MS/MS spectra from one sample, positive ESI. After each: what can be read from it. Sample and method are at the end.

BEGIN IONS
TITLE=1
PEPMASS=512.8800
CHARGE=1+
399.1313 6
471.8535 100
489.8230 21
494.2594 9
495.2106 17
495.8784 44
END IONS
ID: Likely inorganic or metal-containing ion. It comes off at 388 s.

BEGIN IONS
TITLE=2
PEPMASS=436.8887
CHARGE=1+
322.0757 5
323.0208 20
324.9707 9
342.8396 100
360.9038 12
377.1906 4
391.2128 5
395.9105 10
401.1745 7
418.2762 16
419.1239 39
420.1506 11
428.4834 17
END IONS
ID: Likely inorganic or metal-containing ion. A better scan would help confirm this. It comes off at 390 s.

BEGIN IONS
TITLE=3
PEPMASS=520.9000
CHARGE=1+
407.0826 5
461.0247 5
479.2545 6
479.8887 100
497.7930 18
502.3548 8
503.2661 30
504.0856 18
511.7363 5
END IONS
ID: Likely inorganic or metal-containing ion. A better scan would help confirm this. It comes off at 391 s.

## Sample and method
Source: Homo sapiens
Instrument: LTQ Orbitrap Velos
Study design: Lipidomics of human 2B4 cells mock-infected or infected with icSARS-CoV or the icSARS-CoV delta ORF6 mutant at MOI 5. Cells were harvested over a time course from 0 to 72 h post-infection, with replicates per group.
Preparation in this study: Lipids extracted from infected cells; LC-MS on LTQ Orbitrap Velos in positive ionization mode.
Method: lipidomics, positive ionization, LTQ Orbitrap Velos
Material: cells
Dose: MOI 5
Time: 72 h post-infection
Treatment: icSARS-CoV infection
Strain: 2B4
Data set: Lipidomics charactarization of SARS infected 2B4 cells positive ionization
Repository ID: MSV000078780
